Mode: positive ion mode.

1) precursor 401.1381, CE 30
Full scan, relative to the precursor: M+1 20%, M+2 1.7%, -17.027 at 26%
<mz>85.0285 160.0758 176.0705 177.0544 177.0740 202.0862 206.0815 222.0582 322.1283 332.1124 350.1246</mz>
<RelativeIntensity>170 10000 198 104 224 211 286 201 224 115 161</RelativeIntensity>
<assignment>"" "C10H10NO+" "" "" "" "" "" "" "" "" ""</assignment>
Ion C17H25N2O7S+, likely [M+NH4]+ of C17H21NO7S; structure open. Eluted at 147 s.

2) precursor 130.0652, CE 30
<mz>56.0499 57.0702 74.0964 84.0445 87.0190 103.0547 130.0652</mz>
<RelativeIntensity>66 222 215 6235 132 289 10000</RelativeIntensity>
Tentative composition C9H8N+. This scan alone may not settle the call. The spectrum may be mixed. Eluted at 156 s.

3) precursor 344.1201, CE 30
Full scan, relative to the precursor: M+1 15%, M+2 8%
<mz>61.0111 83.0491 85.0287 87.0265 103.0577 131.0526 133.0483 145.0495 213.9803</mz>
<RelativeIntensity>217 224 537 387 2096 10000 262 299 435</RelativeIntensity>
<assignment>"" "" "C4H5O2+" "" "C5H11S+" "C6H11OS+" "" "" ""</assignment>
Ion C12H26NO6S2+, likely [M+NH4]+ of C12H22O6S2; structure open. Eluted at 143 s.
Chance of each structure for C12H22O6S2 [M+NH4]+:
CSCCCCC(=O)SC1OC(CO)C(O)C(O)C1O (in silico), p=0.21
none of these, p=0.79

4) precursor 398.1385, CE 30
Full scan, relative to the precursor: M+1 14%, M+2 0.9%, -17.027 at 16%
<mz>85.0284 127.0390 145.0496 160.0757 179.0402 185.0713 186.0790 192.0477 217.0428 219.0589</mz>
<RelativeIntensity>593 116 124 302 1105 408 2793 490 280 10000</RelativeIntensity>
<assignment>"C4H5O2+" "" "" "" "C9H9NOS+•" "C11H9N2O+" "C11H10N2O+•" "C10H10NOS+" "" "C11H11N2OS+ (loss of C6H13NO5)"</assignment>
Ion C17H24N3O6S+, likely [M+NH4]+ of C17H20N2O6S; structure open. Eluted at 145 s.

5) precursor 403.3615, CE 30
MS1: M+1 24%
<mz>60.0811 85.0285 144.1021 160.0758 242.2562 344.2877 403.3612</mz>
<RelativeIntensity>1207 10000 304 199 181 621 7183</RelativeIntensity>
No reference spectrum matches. Formula: undetermined. By mass alone: 85.0285 C4H5O2+, 60.0811 C3H10N+. Possible markers: 85.0285 (the acylcarnitine marker). Eluted at 149 s.

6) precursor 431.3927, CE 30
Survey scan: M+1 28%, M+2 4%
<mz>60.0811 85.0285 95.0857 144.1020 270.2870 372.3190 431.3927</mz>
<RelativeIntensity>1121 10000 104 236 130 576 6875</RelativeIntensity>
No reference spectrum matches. Formula: undetermined. By mass alone: 85.0285 C4H5O2+, 60.0811 C3H10N+. Possible markers: 85.0285 (the acylcarnitine marker). Eluted at 145 s.

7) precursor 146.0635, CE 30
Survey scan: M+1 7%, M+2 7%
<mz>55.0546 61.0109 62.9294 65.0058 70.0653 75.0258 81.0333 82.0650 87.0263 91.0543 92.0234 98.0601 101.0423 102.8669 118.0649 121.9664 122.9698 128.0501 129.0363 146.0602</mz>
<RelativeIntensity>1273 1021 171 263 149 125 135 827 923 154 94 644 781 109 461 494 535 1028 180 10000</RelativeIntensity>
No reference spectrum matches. Formula: undetermined. Neutral losses: NH3 to 129.0363, CH3NO to 101.0423, CH4S to 98.0601. By mass alone: 98.0601 C5H8NO+, 82.0650 C5H8N+, 70.0653 C4H8N+, 55.0546 C4H7+. Eluted at 143 s.

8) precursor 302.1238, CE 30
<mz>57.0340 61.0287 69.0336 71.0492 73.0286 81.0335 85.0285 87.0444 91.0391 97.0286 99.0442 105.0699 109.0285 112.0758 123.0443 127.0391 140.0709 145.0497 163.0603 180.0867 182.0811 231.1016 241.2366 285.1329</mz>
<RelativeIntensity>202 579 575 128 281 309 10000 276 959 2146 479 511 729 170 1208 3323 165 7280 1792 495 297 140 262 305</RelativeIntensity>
<assignment>"" "C2H5O2+" "C4H5O+" "" "" "" "C4H5O2+" "" "C3H7O3+" "C5H5O2+" "C5H7O2+" "C8H9+ (loss of C5H11NO7)" "C6H5O2+ (loss of C7H15NO5)" "" "C7H7O2+ (loss of C6H13NO5)" "C6H7O3+ (loss of C7H13NO4)" "" "C6H9O4+ (loss of C7H11NO3)" "C6H11O5+ (loss of C7H9NO2)" "C6H14NO5+ (loss of C7H6O2)" "" "" "" ""</assignment>
[M+NH4]+ of C13H16O7; probably Benzoyl-beta-D-glucoside, O=C(OC1OC(CO)C(O)C(O)C1O)c1ccccc1 or a near isomer. Class: Organooxygen compounds. The spectrum may be mixed. Eluted at 154 s.
Chance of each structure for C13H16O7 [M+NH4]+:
Benzoyl-beta-D-glucoside, O=C(OC1OC(CO)C(O)C(O)C1O)c1ccccc1, p=0.71
O=C(OC(CO)C1OC(O)C(O)C1O)c1ccccc1, p=0.03
none of these, p=0.26

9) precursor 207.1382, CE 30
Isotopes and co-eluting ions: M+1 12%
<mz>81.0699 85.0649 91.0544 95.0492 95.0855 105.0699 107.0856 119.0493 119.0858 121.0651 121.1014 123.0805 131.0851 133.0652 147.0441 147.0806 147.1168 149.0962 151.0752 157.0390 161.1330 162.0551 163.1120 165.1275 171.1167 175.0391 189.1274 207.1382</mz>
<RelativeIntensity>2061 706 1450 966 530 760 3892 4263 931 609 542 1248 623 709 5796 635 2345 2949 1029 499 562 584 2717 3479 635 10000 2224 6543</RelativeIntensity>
<assignment>"C6H9+ (loss of C7H10O2)" "C5H9O+ (loss of C8H10O)" "C7H7+ (loss of C6H12O2)" "C6H7O+ (loss of C7H12O)" "C7H11+ (loss of C6H8O2)" "C8H9+ (loss of C5H10O2)" "C8H11+ (loss of C5H8O2)" "C8H7O+ (loss of C5H12O)" "C9H11+ (loss of C4H8O2)" "C8H9O+ (loss of C5H10O)" "C9H13+ (loss of C4H6O2)" "C8H11O+ (loss of C5H8O)" "C10H11+ (loss of C3H8O2)" "C9H9O+ (loss of C4H10O)" "" "C10H11O+ (loss of C3H8O)" "C11H15+ (loss of C2H4O2)" "C10H13O+ (loss of C3H6O)" "C9H11O2+ (loss of C4H8)" "" "C12H17+ (loss of CH2O2)" "" "C11H15O+ (loss of C2H4O)" "C11H17O+ (loss of C2H2O)" "C13H15+ (loss of 2 H2O)" "" "C13H17O+ (loss of H2O)" "precursor"</assignment>
The ion is C13H19O2+. Eluted at 149 s.
Chance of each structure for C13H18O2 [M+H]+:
3,5,5-trimethyl-4-[(E)-3-oxobut-1-enyl]cyclohex-2-en-1-one, CC(=O)C=CC1C(C)=CC(=O)CC1(C)C, p=0.08
4-Oxo-b-ionone, CC(=O)C=CC1=C(C)C(=O)CCC1(C)C, p=0.03
none of these, p=0.89

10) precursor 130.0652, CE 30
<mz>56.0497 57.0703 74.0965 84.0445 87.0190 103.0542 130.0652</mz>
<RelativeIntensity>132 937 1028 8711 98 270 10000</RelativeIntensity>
Tentative composition C9H8N+. This scan alone may not settle the call. The spectrum may be mixed. Eluted at 149 s.

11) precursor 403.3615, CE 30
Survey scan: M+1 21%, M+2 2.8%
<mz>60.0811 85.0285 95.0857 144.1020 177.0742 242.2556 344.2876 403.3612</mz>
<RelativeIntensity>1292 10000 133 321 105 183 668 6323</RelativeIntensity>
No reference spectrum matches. Formula: undetermined. By mass alone: 85.0285 C4H5O2+, 60.0811 C3H10N+. Possible markers: 85.0285 (the acylcarnitine marker). Eluted at 153 s.

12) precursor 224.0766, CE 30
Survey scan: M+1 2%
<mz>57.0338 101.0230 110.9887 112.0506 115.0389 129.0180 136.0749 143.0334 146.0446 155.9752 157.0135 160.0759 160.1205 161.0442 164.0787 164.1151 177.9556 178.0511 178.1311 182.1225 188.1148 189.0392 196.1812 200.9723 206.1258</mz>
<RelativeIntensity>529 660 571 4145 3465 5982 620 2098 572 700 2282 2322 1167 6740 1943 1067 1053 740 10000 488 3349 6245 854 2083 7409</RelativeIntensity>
The ion is C7H14NO7+. This scan alone may not settle the call. Eluted at 144 s.

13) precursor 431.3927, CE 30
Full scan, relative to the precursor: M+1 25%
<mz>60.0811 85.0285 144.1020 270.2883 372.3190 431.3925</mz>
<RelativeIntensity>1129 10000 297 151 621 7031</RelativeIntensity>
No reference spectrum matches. Formula: undetermined. By mass alone: 85.0285 C4H5O2+, 60.0811 C3H10N+. Possible markers: 85.0285 (the acylcarnitine marker). Eluted at 151 s.

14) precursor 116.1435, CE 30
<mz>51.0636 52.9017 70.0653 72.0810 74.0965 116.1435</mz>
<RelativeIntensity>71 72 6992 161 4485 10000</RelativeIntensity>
Ion C7H18N+, likely [M+H]+ of C7H17N; structure open. The spectrum may be mixed. Eluted at 146 s.

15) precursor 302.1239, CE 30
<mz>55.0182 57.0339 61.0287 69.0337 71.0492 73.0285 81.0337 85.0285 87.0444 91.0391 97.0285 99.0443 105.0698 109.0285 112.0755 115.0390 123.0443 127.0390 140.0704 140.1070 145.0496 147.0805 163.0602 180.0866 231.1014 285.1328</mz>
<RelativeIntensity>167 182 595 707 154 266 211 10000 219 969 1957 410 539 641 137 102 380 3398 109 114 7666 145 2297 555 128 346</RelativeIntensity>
<assignment>"" "" "C2H5O2+" "C4H5O+" "" "" "" "C4H5O2+" "" "C3H7O3+" "C5H5O2+" "C5H7O2+" "C8H9+ (loss of C5H11NO7)" "C6H5O2+ (loss of C7H15NO5)" "" "" "" "C6H7O3+ (loss of C7H13NO4)" "" "" "C6H9O4+ (loss of C7H11NO3)" "" "C6H11O5+ (loss of C7H9NO2)" "C6H14NO5+ (loss of C7H6O2)" "" ""</assignment>
[M+NH4]+ of C13H16O7; probably Benzoyl-beta-D-glucoside, O=C(OC1OC(CO)C(O)C(O)C1O)c1ccccc1 or a near isomer. Class: Organooxygen compounds. The spectrum may be mixed. Eluted at 151 s.
Chance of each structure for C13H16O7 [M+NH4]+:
Benzoyl-beta-D-glucoside, O=C(OC1OC(CO)C(O)C(O)C1O)c1ccccc1, p=0.70
O=C(OC(CO)C1OC(O)C(O)C1O)c1ccccc1, p=0.03
none of these, p=0.27

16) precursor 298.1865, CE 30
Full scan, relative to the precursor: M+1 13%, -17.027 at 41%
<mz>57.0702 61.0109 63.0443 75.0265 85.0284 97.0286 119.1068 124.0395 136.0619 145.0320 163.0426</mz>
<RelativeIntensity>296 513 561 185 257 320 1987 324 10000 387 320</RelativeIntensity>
Ion C12H28NO7+, likely [M+NH4]+ of C12H24O7; structure open. Eluted at 155 s.

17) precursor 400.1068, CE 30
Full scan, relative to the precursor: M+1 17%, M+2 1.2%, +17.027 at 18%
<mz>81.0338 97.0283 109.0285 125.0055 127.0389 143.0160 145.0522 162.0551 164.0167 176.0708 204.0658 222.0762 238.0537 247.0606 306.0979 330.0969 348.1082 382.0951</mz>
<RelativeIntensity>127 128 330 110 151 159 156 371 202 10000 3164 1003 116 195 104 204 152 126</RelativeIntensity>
<assignment>"" "" "" "" "" "" "" "" "" "C10H10NO2+" "C11H10NO3+ (loss of C6H12O5S)" "C11H12NO4+ (loss of C6H10O4S)" "" "" "" "" "" ""</assignment>
Tentative composition C17H22NO8S+. Eluted at 150 s.

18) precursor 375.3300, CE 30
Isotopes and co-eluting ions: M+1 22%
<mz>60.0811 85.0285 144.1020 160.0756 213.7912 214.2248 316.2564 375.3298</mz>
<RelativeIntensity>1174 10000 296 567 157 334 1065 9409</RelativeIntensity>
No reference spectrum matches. Formula: undetermined. Neutral losses: C3H9N to 316.2564. By mass alone: 85.0285 C4H5O2+, 60.0811 C3H10N+. Possible markers: 85.0285 (the acylcarnitine marker). Eluted at 153 s.

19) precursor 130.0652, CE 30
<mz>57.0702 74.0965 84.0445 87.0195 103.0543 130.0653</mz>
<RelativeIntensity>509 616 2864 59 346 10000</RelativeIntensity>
Tentative composition C9H8N+. The spectrum may be mixed. Eluted at 145 s.

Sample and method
Organism: Arabidopsis thaliana
Instrument: Thermo Q Exactive HF hybrid Orbitrap
Material: plant tissue
Method: HILIC amide, positive mode
Title: Arabidopsis Nit1 knockout metabolomics
